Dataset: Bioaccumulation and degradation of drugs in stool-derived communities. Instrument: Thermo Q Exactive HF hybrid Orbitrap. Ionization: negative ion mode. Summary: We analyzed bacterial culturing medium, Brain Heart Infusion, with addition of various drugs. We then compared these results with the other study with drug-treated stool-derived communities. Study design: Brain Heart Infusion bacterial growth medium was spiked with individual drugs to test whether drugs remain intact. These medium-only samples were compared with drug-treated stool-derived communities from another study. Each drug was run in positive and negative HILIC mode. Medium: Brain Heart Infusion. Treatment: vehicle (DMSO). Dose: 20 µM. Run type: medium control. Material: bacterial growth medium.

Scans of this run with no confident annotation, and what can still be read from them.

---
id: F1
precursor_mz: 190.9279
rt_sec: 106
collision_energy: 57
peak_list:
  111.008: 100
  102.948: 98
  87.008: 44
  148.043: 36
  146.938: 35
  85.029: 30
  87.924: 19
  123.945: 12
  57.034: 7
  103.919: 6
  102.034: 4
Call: Reads as inorganic or metal-containing ion. (p = 0.80) The spectrum may be mixed.

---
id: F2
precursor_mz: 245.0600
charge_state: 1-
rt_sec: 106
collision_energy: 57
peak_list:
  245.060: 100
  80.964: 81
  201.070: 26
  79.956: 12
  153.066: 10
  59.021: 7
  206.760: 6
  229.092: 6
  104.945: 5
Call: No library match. Tentative formulas, best first: C9H13N2O4S-, score 0.78. The first would be C9H14N2O4S as [M-H]-. Assuming C9H13N2O4S-: main product ions: 201.070 C8H13N2O2S-, 153.066 C7H9N2O2-, 80.964 HO3S-. Losses from the precursor: CO2 to 201.070.

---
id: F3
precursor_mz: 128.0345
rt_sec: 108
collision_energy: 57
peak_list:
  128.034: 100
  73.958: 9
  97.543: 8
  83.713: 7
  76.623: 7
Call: Best ion formula, uncertain: C5H6NO3-. A better scan would help confirm this.

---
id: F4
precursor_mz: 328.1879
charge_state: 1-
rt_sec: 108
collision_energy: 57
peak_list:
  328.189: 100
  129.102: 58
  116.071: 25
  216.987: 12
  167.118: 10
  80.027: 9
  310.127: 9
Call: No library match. Tentative formulas, best first: C15H26N3O5-, score 0.55. The first would be C15H27N3O5 as [M-H]-. Assuming C15H26N3O5-: assigned ions: 167.118 C9H15N2O-, 129.102 C6H13N2O-, 116.071 C5H10NO2-.

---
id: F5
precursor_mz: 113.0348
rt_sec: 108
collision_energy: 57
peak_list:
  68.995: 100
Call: Ion formula C4H5N2O2-; adduct and structure open. May be an in-source fragment. Much of the strong signal is not assigned to this ion. The spectrum may be mixed.

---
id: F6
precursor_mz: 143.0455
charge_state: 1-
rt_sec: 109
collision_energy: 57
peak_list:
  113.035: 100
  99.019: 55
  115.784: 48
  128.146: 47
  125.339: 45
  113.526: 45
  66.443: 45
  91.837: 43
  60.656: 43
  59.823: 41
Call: C5H7N2O3-; most likely C5H8N2O3 as [M-H]-. No structure assigned. Much of the strong signal is not assigned to this ion.

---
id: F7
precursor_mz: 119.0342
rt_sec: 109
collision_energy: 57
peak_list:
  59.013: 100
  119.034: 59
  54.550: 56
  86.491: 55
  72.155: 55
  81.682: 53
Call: Ion formula C4H7O4-; adduct and structure open. A better scan would help confirm this. Much of the strong signal is not assigned to this ion.

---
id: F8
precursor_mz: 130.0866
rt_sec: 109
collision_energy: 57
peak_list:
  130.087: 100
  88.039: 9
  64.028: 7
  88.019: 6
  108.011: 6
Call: Best ion formula, uncertain: C6H12NO2-.

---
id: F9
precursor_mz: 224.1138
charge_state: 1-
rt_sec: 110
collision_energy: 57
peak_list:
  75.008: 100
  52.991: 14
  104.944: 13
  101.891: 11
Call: Best ion formula, uncertain: C8H18NO6-. (p = 0.81).
Peaks: 75.008 C2H3O3- loss of C6H15NO3

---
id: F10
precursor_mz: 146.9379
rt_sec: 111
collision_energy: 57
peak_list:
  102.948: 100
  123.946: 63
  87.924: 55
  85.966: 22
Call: Reads as iron adduct ion (FeC2H3O4-). (p = 0.96)

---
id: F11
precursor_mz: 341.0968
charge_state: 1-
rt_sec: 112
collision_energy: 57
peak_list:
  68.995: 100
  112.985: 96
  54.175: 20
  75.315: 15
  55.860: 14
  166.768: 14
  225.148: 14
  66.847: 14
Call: [M+CF3COO]- of C10H16N2O4; a weak lead is Pyroglutamylvaline, CC(C)C(NC(=O)C1CCC(=O)N1)C(=O)O or something close to it. Likely class: Carboxylic acids and derivatives. This ion alone may not settle the call. (p = 0.57).
Peaks: 68.995 CF3- | 112.985 C2F3O2-

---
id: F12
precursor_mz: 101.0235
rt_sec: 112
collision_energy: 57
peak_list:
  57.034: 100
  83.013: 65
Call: Ion formula C4H5O3-; adduct and structure open. A better scan would help confirm this. (p = 0.90).
Peaks: 57.034 C3H5O- loss of CO2 | 83.013 C4H3O2- loss of H2O

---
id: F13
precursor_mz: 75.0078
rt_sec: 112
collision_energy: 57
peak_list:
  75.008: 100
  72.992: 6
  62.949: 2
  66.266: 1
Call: Ion formula C2H3O3-; adduct and structure open. A better scan would help confirm this.

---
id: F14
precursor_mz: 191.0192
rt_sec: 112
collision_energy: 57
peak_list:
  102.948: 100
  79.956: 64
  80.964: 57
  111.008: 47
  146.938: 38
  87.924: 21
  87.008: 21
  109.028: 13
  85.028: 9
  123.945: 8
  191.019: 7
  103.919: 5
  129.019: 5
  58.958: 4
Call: Ion formula C6H7O7-; adduct and structure open. Much of the strong signal is not assigned to this ion. The spectrum may be mixed.

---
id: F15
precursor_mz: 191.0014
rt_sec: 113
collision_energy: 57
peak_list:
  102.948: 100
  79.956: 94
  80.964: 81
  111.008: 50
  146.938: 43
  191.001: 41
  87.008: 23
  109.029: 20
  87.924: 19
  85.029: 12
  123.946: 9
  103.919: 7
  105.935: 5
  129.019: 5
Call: Best ion formula, uncertain: C6H7O5S-. (p = 0.80) The spectrum may be mixed.
Peaks: 80.964 HO3S- loss of C6H6O2 | 85.029 C4H5O2- loss of C2H2O3S | 87.008 C3H3O3- loss of C3H4O2S | 109.029 C6H5O2- loss of H2O3S | 111.008 C5H3O3- loss of CH4O2S | 129.019 C5H5O4- loss of CH2OS | 191.001 C6H7O5S- precursor
